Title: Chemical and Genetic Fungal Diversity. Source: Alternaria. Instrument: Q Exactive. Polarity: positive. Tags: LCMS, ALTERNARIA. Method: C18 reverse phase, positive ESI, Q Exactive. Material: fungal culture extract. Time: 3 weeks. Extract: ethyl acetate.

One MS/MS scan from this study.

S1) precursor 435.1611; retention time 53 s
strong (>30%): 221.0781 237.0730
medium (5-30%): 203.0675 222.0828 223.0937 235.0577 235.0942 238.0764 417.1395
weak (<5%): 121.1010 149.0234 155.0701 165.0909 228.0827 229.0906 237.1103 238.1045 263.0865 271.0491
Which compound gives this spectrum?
No formula scored well. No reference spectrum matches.
